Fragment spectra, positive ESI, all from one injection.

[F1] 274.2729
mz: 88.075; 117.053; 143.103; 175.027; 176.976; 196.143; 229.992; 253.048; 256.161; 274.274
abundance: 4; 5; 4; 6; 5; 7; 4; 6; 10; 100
Ion formula probably C16H36NO2+. Observed at 3.0 min.

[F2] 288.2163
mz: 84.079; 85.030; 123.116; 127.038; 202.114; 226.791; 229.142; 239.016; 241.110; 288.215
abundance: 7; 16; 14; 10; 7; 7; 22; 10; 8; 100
Assigned ions: 229.142 C12H21O4+, 127.038 C6H7O3+, 123.116 C9H15+. Ion formula probably C15H30NO4+. Observed at 2.5 min.

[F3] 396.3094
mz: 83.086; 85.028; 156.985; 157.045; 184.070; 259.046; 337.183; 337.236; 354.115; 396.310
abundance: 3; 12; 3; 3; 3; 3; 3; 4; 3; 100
Ion formula probably C23H42NO4+. Observed at 3.7 min.

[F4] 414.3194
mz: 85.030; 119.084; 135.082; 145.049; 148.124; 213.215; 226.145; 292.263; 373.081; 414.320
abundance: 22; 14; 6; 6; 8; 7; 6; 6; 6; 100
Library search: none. Formula: undetermined. By mass alone: 119.084 C9H11+. Observed at 3.4 min.

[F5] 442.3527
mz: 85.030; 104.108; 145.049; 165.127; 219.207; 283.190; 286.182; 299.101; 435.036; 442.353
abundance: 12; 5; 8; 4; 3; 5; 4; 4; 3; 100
Ion formula probably C25H48NO5+. This scan alone may not settle the call. Observed at 4.1 min.

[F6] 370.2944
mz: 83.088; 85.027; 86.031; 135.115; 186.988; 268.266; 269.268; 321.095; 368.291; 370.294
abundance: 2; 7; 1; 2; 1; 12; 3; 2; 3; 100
Ion formula probably C21H40NO4+. Observed at 3.5 min.

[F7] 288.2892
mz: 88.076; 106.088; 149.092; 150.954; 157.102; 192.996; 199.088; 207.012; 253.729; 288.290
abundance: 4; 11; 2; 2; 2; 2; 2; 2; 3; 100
Composition C17H38NO2+; not identified further. Observed at 3.2 min.

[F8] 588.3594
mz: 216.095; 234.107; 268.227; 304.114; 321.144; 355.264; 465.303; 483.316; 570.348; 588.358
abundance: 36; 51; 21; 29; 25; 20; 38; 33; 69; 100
Likely formula C27H49N5O9 ([M+H]+, ion C27H50N5O9+). This scan alone may not settle the call. Observed at 3.4 min.

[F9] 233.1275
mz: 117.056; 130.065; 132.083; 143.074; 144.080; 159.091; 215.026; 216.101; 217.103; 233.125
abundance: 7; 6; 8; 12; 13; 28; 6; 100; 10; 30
[M+H]+ of C13H16N2O2; best candidate, uncertain: Tryptophan ethyl ester, CCOC(=O)C(N)Cc1c[nH]c2ccccc12. This spectrum alone may not be enough to confirm it. Observed at 2.1 min.
Possible structures for C13H16N2O2 [M+H]+ (probability): Tryptophan ethyl ester, CCOC(=O)C(N)Cc1c[nH]c2ccccc12: 0.55; none of these: 0.45

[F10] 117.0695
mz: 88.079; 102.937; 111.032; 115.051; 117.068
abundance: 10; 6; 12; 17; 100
Ion formula probably C9H9+. Observed at 2.7 min.

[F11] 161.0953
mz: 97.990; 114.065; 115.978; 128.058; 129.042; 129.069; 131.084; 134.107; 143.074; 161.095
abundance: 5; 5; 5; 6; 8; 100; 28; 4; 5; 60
Ion formula probably C11H13O+. This spectrum alone may not be enough to confirm it. Observed at 2.6 min.

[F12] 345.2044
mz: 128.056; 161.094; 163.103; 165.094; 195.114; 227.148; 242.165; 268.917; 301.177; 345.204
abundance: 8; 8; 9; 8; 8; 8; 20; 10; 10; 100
Ion formula probably C21H29O4+. This scan alone may not settle the call. Observed at 2.7 min.

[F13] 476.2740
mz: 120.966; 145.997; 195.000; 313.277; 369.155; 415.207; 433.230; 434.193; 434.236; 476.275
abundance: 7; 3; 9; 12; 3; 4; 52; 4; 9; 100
A weak lead: LPE 16:0, C21H44NO7P, [M+Na]+. Observed at 4.3 min.

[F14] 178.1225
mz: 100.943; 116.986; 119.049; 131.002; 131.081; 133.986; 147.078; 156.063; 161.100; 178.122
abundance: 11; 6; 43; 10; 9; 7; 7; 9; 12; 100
Composition C11H16NO+; not identified further. Observed at 2.6 min.

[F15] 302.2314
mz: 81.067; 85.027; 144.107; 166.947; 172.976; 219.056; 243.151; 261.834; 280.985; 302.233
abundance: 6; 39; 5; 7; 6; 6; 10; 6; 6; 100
Ion formula probably C16H32NO4+. This scan alone may not settle the call. Observed at 2.7 min.

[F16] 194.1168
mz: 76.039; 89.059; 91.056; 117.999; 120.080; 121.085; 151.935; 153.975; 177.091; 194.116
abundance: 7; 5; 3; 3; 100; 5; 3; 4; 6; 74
Likely formula C11H15NO2 ([M+H]+, ion C11H16NO2+). This scan alone may not settle the call. Observed at 2.0 min.

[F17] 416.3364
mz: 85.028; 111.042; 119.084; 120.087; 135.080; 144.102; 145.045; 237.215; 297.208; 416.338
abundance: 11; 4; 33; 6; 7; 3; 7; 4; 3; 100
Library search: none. Ranked ion formulas (unconfirmed): C23H46NO5+, score 0.29. By mass alone: 144.102 C7H14NO2+, 119.084 C9H11+, 85.028 C4H5O2+. Observed at 3.8 min.

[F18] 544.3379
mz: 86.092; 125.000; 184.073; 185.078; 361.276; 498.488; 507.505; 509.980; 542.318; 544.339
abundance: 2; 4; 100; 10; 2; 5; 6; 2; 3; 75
A weak lead: LPC 20:4, C28H50NO7P, [M+H]+. This scan alone may not settle the call. Observed at 4.0 min.

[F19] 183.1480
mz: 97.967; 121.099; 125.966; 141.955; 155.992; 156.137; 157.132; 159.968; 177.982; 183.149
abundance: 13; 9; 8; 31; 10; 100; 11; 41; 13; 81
Likely formula C10H18N2O ([M+H]+, ion C10H19N2O+). This scan alone may not settle the call. Observed at 2.5 min.

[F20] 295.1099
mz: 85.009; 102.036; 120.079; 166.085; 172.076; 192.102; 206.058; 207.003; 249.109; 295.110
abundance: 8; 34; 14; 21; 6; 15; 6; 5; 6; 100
Peaks explained: 192.102 C11H14NO2+, 166.085 C9H12NO2+, 120.079 C8H10N+, 102.036 C4H8NS+. Ion formula probably C14H19N2O3S+. Likely class: Carboxylic acids and derivatives. Observed at 2.3 min.

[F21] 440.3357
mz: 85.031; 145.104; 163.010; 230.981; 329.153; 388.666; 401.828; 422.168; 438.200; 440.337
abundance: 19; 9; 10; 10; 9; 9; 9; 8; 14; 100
Ion formula probably C25H46NO5+. This scan alone may not settle the call. Observed at 3.7 min.

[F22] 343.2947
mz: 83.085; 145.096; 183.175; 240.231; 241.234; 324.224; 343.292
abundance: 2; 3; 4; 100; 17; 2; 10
Composition C19H39N2O3+; not identified further. This scan alone may not settle the call. Observed at 3.0 min.

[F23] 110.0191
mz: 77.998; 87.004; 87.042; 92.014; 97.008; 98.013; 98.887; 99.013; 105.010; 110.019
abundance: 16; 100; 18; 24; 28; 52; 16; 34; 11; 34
Likely magnesium adduct ion: MgC2H7O2Na+. This scan alone may not settle the call. Observed at 2.6 min.

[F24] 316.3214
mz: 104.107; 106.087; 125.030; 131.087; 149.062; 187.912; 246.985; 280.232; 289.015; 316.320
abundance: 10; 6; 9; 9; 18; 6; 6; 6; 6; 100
Ion formula probably C19H42NO2+. This scan alone may not settle the call. Observed at 3.8 min.

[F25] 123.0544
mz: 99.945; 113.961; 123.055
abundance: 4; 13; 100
Reads as inorganic or metal-containing ion. Observed at 2.9 min.

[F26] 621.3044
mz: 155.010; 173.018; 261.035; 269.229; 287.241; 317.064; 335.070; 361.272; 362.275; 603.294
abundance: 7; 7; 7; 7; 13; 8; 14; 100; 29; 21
A weak lead: LPI 20:4, C29H49O12P, [M+H]+. This scan alone may not settle the call. Observed at 4.1 min.

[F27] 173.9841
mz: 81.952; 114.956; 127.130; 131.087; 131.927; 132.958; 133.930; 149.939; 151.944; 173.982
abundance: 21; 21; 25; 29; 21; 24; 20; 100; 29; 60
Reads as inorganic or metal-containing ion. Observed at 2.1 min.

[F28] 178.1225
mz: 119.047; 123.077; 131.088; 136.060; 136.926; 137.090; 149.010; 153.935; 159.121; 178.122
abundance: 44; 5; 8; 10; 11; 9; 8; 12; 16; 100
Composition C11H16NO+; not identified further. This scan alone may not settle the call. Observed at 3.1 min.

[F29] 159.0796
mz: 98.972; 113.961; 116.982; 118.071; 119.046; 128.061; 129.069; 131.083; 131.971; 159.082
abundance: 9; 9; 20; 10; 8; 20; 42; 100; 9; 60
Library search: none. Formula: undetermined. Mass differences fit CO to 131.083, CH2O to 129.069. By mass alone: 129.069 C10H9+. Observed at 2.2 min.

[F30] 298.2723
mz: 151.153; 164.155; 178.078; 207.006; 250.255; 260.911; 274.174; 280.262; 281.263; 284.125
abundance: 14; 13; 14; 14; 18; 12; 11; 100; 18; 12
Ion formula probably C18H36NO2+. Observed at 3.4 min.

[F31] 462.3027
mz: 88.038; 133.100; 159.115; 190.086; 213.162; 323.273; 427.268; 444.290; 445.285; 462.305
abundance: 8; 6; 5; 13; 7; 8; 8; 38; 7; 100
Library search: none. Formula: undetermined. Mass differences fit H2O to 444.290. Observed at 3.2 min.

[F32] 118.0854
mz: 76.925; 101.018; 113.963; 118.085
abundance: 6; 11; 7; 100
Ion formula probably C5H12NO2+. This scan alone may not settle the call. Observed at 2.8 min.

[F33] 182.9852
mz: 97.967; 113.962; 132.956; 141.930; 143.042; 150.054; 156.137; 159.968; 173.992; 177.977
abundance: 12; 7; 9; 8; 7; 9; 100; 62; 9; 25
Reads as inorganic or metal-containing ion. Observed at 2.5 min.

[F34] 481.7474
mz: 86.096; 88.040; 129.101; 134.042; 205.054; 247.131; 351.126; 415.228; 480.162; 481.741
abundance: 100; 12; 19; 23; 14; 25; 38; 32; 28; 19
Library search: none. Formula: undetermined. By mass alone: 86.096 C5H12N+. Observed at 2.0 min.

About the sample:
Organism or sample type: Mus musculus
Instrument: Bruker impact HD (Q-TOF)
Run details: time: embryonic day 15.5
Study: Maternal and fetal metabolites during MIA (mosue) E15.5
Keywords: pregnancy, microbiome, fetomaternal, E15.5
